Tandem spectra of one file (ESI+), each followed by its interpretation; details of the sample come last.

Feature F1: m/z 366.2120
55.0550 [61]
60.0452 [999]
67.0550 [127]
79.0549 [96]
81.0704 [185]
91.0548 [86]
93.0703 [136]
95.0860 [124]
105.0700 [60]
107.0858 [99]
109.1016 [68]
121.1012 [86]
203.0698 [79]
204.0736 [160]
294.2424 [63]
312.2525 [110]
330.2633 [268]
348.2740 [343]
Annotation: Small ions: 121.1012 C9H13+, 109.1016 C8H13+, 107.0858 C8H11+, 105.0700 C8H9+, 95.0860 C7H11+, 93.0703 C7H9+, 91.0548 C7H7+, 81.0704 C6H9+, 79.0549 C6H7+, 67.0550 C5H7+, 60.0452 C2H6NO+, 55.0550 C4H7+. Formula: undetermined. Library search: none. Collision energy 27.5.

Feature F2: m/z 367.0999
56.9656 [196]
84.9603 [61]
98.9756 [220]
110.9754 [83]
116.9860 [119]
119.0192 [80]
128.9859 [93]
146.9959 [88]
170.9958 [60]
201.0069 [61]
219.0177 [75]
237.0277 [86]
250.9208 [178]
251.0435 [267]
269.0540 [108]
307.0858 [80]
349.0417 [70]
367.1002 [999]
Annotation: Formula: undetermined. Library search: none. Collision energy 27.5.

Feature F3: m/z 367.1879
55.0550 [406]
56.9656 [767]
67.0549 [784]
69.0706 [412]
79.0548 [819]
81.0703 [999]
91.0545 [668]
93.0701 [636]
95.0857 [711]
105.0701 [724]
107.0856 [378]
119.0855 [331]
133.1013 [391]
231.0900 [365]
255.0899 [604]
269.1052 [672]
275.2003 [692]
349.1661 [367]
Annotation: Small ions: 133.1013 C10H13+, 119.0855 C9H11+, 107.0856 C8H11+, 105.0701 C8H9+, 95.0857 C7H11+, 93.0701 C7H9+, 91.0545 C7H7+, 81.0703 C6H9+, 79.0548 C6H7+, 69.0706 C5H9+, 67.0549 C5H7+, 55.0550 C4H7+. Formula: undetermined. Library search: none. Collision energy 27.5.

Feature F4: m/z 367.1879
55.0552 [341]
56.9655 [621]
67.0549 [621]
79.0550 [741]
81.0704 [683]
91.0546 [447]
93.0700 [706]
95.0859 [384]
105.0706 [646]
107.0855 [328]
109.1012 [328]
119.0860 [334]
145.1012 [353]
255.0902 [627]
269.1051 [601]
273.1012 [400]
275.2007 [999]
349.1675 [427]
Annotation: Small ions: 145.1012 C11H13+, 119.0860 C9H11+, 109.1012 C8H13+, 107.0855 C8H11+, 105.0706 C8H9+, 95.0859 C7H11+, 93.0700 C7H9+, 91.0546 C7H7+, 81.0704 C6H9+, 79.0550 C6H7+, 67.0549 C5H7+. Formula: undetermined. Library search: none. Collision energy 27.5.

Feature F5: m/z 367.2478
55.0551 [238] (C4H7+)
67.0550 [233] (C5H7+)
69.0706 [128] (C5H9+)
71.0863 [363] (C5H11+)
79.0549 [178] (C6H7+)
81.0706 [197] (C6H9+)
83.0861 [91] (C6H11+)
93.0703 [144] (C7H9+)
95.0862 [108] (C7H11+)
97.1016 [152] (C7H13+)
99.0808 [254] (C6H11O+)
105.0703 [70] (C8H9+)
107.0858 [109] (C8H11+)
125.0963 [121] (C8H13O+)
189.1119 [119] (C9H17O4+ (loss of C12H18O))
275.2003 [146] (C18H27O2+ (loss of C3H8O3))
293.2107 [999] (C18H29O3+ (loss of C3H6O2))
367.2473 [338] (C21H35O5+ precursor)
Annotation: Tentative composition C21H35O5+. Confidence 0.85. Collision energy 27.5.

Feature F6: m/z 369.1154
69.0341 [7] (C4H5O+)
71.0498 [15] (C4H7O+)
83.0499 [7] (C5H7O+)
85.0288 [7] (C4H5O2+)
95.0494 [6] (C6H7O+)
105.0703 [5] (C8H9+)
127.0752 [9] (C7H11O2+)
133.0282 [7] (C8H5O2+)
145.0858 [43] (C7H13O3+)
161.0233 [6] (C9H5O3+)
179.0338 [31] (C9H7O4+ (loss of C6H15NaO5))
189.0522 [10] (C9H10NaO3+ (loss of C6H12O6))
191.0919 [5] (C8H15O5+ (loss of C7H7NaO4))
203.0525 [63] (C6H12NaO6+ (loss of C9H10O3))
369.1150 [999] (C15H22NaO9+ precursor)
Annotation: Tentative composition C15H22NaO9+. Confidence 0.90. Collision energy 27.5.

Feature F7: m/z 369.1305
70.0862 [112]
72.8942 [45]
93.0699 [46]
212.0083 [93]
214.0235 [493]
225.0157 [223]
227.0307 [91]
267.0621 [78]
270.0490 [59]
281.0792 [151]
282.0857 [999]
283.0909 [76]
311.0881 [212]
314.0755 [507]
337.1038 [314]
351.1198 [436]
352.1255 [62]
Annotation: Losses from the precursor: H2O to 351.1198, CH4O to 337.1038. Tentative formulas, best first: C14H26O9P+ 0.52; C19H22NaO6+ 0.44. Top candidate: [M+H]+ of C14H25O9P. Assuming C14H26O9P+: assigned ions: 351.1198 C14H24O8P+, 337.1038 C13H22O8P+, 311.0881 C11H20O8P+, 281.0792 C10H18O7P+, 267.0621 C9H16O7P+, 227.0307 C6H12O7P+, 225.0157 C6H10O7P+, 93.0699 C7H9+. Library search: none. Collision energy 27.5.

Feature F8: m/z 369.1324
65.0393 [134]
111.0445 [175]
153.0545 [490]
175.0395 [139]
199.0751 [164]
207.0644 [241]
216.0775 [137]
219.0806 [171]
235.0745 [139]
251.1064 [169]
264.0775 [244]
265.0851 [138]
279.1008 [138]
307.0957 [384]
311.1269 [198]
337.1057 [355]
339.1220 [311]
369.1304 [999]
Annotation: Losses from the precursor: CH2O to 339.1220, CH4O to 337.1057. Small ions: 111.0445 C6H7O2+, 65.0393 C5H5+. Formula: undetermined. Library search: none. Collision energy 27.5.

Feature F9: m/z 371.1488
107.0495 [204] (C7H7O+)
137.0596 [999] (C8H9O2+)
156.0568 [236] (C11H8O+•)
159.0802 [232] (C11H11O+)
167.0702 [508] (C9H11O3+)
187.0750 [264] (C12H11O2+ (loss of C9H12O4))
217.0856 [729] (C13H13O3+ (loss of C8H10O3))
247.0963 [428] (C14H15O4+ (loss of C7H8O2))
249.0910 [188] (C17H13O2+ (loss of C4H10O4))
261.0907 [320] (C18H13O2+ (loss of C3H10O4))
277.0855 [191] (C18H13O3+ (loss of C3H10O3))
285.0754 [263] (C16H13O5+ (loss of C5H10O))
293.1161 [207]
300.0990 [330] (C17H16O5+•)
301.1055 [243]
309.1116 [209] (C19H17O4+ (loss of C2H6O2))
321.1117 [447] (C20H17O4+ (loss of CH6O2))
353.1375 [646] (C21H21O5+ (loss of H2O))
Annotation: Tentatively Medioresil, COc1cc(C2OCC3C(c4cc(OC)c(O)c(OC)c4)OCC23)ccc1O (C21H24O7, [M+H-H2O]+). Confidence 0.53. Collision energy 27.5.
Candidates for C21H24O7 [M+H-H2O]+, with the chance of each: Medioresil, COc1cc(C2OCC3C(c4cc(OC)c(O)c(OC)c4)OCC23)ccc1O (0.53) | something else (0.47)

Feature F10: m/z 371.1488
55.0550 [250] (C4H7+)
100.0760 [287]
100.1124 [474]
107.0493 [239] (C7H7O+)
111.0443 [315] (C6H7O2+)
128.0709 [258]
137.0595 [999] (C8H9O2+)
156.0568 [248] (C11H8O+•)
167.0701 [457] (C9H11O3+)
182.1538 [655]
210.1485 [803]
217.0854 [544] (C13H13O3+ (loss of C8H10O3))
227.1749 [207]
261.0906 [248] (C18H13O2+ (loss of C3H10O4))
321.1113 [232] (C20H17O4+ (loss of CH6O2))
337.2112 [337]
353.1378 [485] (C21H21O5+ (loss of H2O))
354.2379 [432]
Annotation: Tentative composition C21H23O6+. Confidence 0.87. Collision energy 27.5.

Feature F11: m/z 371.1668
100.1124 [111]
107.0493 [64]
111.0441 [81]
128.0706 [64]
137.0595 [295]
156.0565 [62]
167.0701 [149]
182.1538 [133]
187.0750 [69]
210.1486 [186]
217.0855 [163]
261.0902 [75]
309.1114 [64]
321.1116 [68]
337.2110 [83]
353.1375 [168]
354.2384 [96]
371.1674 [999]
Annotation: Small ions: 128.0706 C6H10NO2+, 111.0441 C6H7O2+, 107.0493 C7H7O+, 100.1124 C6H14N+. Formula: undetermined. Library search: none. Collision energy 27.5.

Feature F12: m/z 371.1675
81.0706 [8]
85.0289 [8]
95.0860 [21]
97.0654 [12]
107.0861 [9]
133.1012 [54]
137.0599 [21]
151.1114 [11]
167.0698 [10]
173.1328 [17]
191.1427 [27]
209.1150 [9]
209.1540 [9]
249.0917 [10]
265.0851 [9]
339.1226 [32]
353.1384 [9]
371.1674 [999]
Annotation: Losses from the precursor: C6H10O5 to 209.1150. Small ions: 173.1328 C13H17+, 133.1012 C10H13+, 107.0861 C8H11+, 97.0654 C6H9O+, 95.0860 C7H11+, 85.0289 C4H5O2+, 81.0706 C6H9+. Formula: undetermined. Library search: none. Collision energy 27.5.

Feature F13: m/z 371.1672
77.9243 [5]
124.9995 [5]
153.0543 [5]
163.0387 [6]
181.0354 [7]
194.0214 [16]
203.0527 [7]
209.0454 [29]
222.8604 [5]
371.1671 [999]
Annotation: Tentative composition C16H28NaO8+. Collision energy 27.5.

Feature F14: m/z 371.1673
79.0549 [33] (C6H7+)
133.1016 [31]
137.0597 [59] (C8H9O2+)
167.0702 [49] (C9H11O3+)
185.0421 [110] (C6H10NaO5+ (loss of C10H18O3))
203.0531 [37] (C6H12NaO6+ (loss of C10H16O2))
209.1146 [799] (C10H18NaO3+ (loss of C6H10O5))
209.1544 [35] (C13H21O2+ (loss of C3H7NaO6))
249.0914 [36]
265.0869 [36]
267.1022 [31]
283.0967 [68]
295.0969 [36]
313.1072 [39]
328.1300 [117]
339.1220 [121]
353.1395 [45]
371.1676 [999] (C16H28NaO8+ precursor)
Annotation: Tentative composition C16H28NaO8+. Confidence 0.88. Collision energy 27.5.

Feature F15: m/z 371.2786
55.0550 [461] (C4H7+)
67.0549 [999] (C5H7+)
69.0705 [483] (C5H9+)
79.0548 [417] (C6H7+)
81.0704 [806] (C6H9+)
83.0861 [240] (C6H11+)
91.0545 [134] (C7H7+)
93.0702 [333] (C7H9+)
95.0859 [606] (C7H11+)
97.1015 [214] (C7H13+)
107.0856 [287] (C8H11+)
109.1013 [479] (C8H13+)
121.1011 [178] (C9H13+)
125.0961 [193] (C8H13O+)
135.1167 [296] (C10H15+)
261.2206 [290] (C18H29O+ (loss of C3H10O4))
279.2316 [537] (C18H31O2+ (loss of C3H8O3))
353.2679 [467] (C21H37O4+ (loss of H2O))
Annotation: The ion is C21H39O5+. Confidence 0.99. Collision energy 27.5.

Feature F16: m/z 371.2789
55.0550 [235] (C4H7+)
67.0550 [579] (C5H7+)
69.0706 [251] (C5H9+)
71.0862 [999] (C5H11+)
79.0549 [269] (C6H7+)
81.0705 [754] (C6H9+)
91.0546 [225] (C7H7+)
93.0704 [261] (C7H9+)
95.0860 [548] (C7H11+)
99.0808 [808] (C6H11O+)
105.0702 [217] (C8H9+)
109.1015 [193] (C8H13+)
121.1013 [201] (C9H13+)
147.1167 [549] (C11H15+)
165.1276 [229] (C11H17O+)
261.2210 [254] (C18H29O+ (loss of C3H10O4))
279.2315 [628] (C18H31O2+ (loss of C3H8O3))
353.2678 [431] (C21H37O4+ (loss of H2O))
Annotation: Ion C21H39O5+, likely [M+H]+ of C21H38O5; structure open. Confidence 0.71. Collision energy 27.5.

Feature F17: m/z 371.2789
67.0550 [480] (C5H7+)
69.0706 [194] (C5H9+)
71.0863 [999] (C5H11+)
79.0549 [260] (C6H7+)
81.0705 [725] (C6H9+)
91.0548 [227] (C7H7+)
93.0704 [265] (C7H9+)
95.0860 [519] (C7H11+)
99.0808 [848] (C6H11O+)
105.0703 [285] (C8H9+)
107.0859 [195] (C8H11+)
121.1015 [198] (C9H13+)
147.1167 [633] (C11H15+)
163.1480 [275] (C12H19+)
165.1273 [247] (C11H17O+)
261.2202 [307]
279.2316 [693] (C18H31O2+ (loss of C3H8O3))
353.2683 [429] (C21H37O4+ (loss of H2O))
Annotation: Ion C21H39O5+, likely [M+H]+ of C21H38O5; structure open. Confidence 0.71. Collision energy 27.5.

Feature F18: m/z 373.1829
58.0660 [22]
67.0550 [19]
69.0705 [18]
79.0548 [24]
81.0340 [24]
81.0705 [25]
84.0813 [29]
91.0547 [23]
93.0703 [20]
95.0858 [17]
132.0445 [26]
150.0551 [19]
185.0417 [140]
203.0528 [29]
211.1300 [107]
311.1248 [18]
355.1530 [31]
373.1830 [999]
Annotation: Losses from the precursor: C6H10O5 to 211.1300. Small ions: 95.0858 C7H11+, 93.0703 C7H9+, 91.0547 C7H7+, 84.0813 C5H10N+, 81.0705 C6H9+, 81.0340 C5H5O+, 79.0548 C6H7+, 69.0705 C5H9+, 67.0550 C5H7+. Formula: undetermined. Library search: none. Collision energy 27.5.

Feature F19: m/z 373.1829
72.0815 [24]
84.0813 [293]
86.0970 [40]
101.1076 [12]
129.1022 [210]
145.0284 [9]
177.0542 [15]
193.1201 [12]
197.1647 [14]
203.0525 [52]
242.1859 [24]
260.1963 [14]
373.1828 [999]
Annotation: Small ions: 129.1022 C6H13N2O+, 86.0970 C5H12N+, 84.0813 C5H10N+, 72.0815 C4H10N+. Tentative formulas, best first: C14H25N6O6+ 0.26. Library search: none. Collision energy 27.5.

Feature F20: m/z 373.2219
67.0549 [277] (C5H7+)
81.0704 [231] (C6H9+)
95.0858 [325] (C7H11+)
107.0859 [291] (C8H11+)
109.1014 [982] (C8H13+)
119.0857 [492] (C9H11+)
121.1013 [216] (C9H13+)
131.0493 [232] (C9H7O+)
133.1010 [196] (C10H13+)
135.1167 [999] (C10H15+)
167.0706 [343] (C9H11O3+)
175.0753 [233] (C11H11O2+ (loss of C8H22O5))
175.1482 [455] (C13H19+ (loss of C6H14O7))
191.0702 [356] (C11H11O3+ (loss of C8H22O4))
193.1588 [701] (C13H21O+ (loss of C6H12O6))
211.1688 [595] (C13H23O2+ (loss of C6H10O5))
309.1112 [306]
341.1375 [483]
Annotation: Ion C19H33O7+, likely [M+H]+ of C19H32O7; structure open. Class: Fatty Acyls. Confidence 0.92. Collision energy 27.5.
Candidates for C19H32O7 [M+H]+, with the chance of each: CC1=CC(=O)CC(C)(C)C1CCC(C)OC1OC(CO)C(O)C(O)C1O (0.12) | something else (0.88)

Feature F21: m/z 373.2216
55.0551 [216] (C4H7+)
67.0550 [228] (C5H7+)
69.0709 [215] (C5H9+)
79.0547 [206] (C6H7+)
81.0706 [330] (C6H9+)
83.0863 [222] (C6H11+)
85.0289 [241] (C4H5O2+)
93.0705 [209] (C7H9+)
95.0861 [339] (C7H11+)
107.0860 [306] (C8H11+)
109.1017 [915] (C8H13+)
119.0859 [474] (C9H11+)
133.1007 [195] (C10H13+)
135.1168 [999] (C10H15+)
175.1482 [387] (C13H19+ (loss of C6H14O7))
193.1590 [653] (C13H21O+ (loss of C6H12O6))
211.1695 [622] (C13H23O2+ (loss of C6H10O5))
228.2162 [193]
Annotation: Ion C19H33O7+, likely [M+H]+ of C19H32O7; structure open. Confidence 0.92. Collision energy 27.5.
Candidates for C19H32O7 [M+H]+, with the chance of each: CC1=CC(=O)CC(C)(C)C1CCC(C)OC1OC(CO)C(O)C(O)C1O (0.12) | something else (0.88)

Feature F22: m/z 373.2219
67.0549 [148] (C5H7+)
69.0341 [102] (C4H5O+)
69.0706 [128] (C5H9+)
81.0704 [214] (C6H9+)
83.0496 [105] (C5H7O+)
95.0860 [332] (C7H11+)
107.0858 [223] (C8H11+)
109.1014 [999] (C8H13+)
119.0857 [379] (C9H11+)
121.1013 [134] (C9H13+)
123.0804 [105] (C8H11O+)
133.1010 [215] (C10H13+)
135.1167 [944] (C10H15+)
137.0958 [137] (C9H13O+)
151.1479 [104] (C11H19+)
175.1479 [456] (C13H19+ (loss of C6H14O7))
193.1586 [601] (C13H21O+ (loss of C6H12O6))
211.1689 [538] (C13H23O2+ (loss of C6H10O5))
Annotation: Ion C19H33O7+, likely [M+H]+ of C19H32O7; structure open. Confidence 0.97. Collision energy 27.5.
Candidates for C19H32O7 [M+H]+, with the chance of each: CC1=CC(=O)CC(C)(C)C1CCC(C)OC1OC(CO)C(O)C(O)C1O (0.12) | something else (0.88)

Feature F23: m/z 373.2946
55.0550 [323] (C4H7+)
57.0707 [639] (C4H9+)
67.0550 [512] (C5H7+)
69.0706 [368] (C5H9+)
71.0862 [652] (C5H11+)
81.0705 [813] (C6H9+)
83.0863 [337] (C6H11+)
85.1019 [367] (C6H13+)
93.0702 [226] (C7H9+)
95.0860 [997] (C7H11+)
97.1016 [264] (C7H13+)
109.1013 [279] (C8H13+)
155.1428 [406] (C10H19O+)
245.2255 [223] (C18H29+ (loss of C3H12O5))
263.2359 [181]
299.2579 [189] (C18H35O3+ (loss of C3H6O2))
343.0805 [398]
355.2838 [999] (C21H39O4+ (loss of H2O))
Annotation: Likely the lipid MG 18:1;O (C21H40O5, [M+H]+). Confidence 0.90. Collision energy 27.5.

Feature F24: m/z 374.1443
69.0342 [42] (C4H5O+)
85.0289 [145] (C4H5O2+)
89.0393 [46] (C7H5+)
97.0287 [52] (C5H5O2+)
117.0337 [179] (C8H5O+)
145.0283 [460] (C9H5O2+)
145.0494 [31]
149.0596 [67] (C9H9O2+)
163.0390 [35]
177.0545 [999] (C10H9O3+ (loss of C6H15NO6))
178.0578 [50]
195.0651 [470] (C10H11O4+ (loss of C6H13NO5))
Annotation: Tentatively COc1cc(C=CC(=O)O)ccc1OC1OC(CO)C(O)C(O)C1O or a related isomer (C16H20O9, [M+NH4]+). Confidence 0.61. Collision energy 27.5.
Candidates for C16H20O9 [M+NH4]+, with the chance of each: COc1cc(C=CC(=O)O)ccc1OC1OC(CO)C(O)C(O)C1O (0.61) | Feruloyl Hexoside, COc1cc(C=CC(=O)OC2OC(CO)C(O)C(O)C2O)ccc1O (0.12) | something else (0.27)

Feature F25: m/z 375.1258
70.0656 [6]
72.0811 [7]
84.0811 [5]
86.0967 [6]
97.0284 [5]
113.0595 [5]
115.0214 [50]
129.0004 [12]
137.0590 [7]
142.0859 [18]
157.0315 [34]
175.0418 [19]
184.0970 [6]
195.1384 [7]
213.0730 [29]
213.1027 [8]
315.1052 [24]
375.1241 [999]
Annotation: Losses from the precursor: C2H4O2 to 315.1052, C6H10O5 to 213.0730. Small ions: 97.0284 C5H5O2+, 86.0967 C5H12N+, 84.0811 C5H10N+, 72.0811 C4H10N+, 70.0656 C4H8N+. Formula: undetermined. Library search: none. Collision energy 27.5.

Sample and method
Study organism: Clematis chinensis
Acquired on: Q Exactive
Data set: Reference metabolome of Clematis chinensis, several tissues, redundant spectra removed
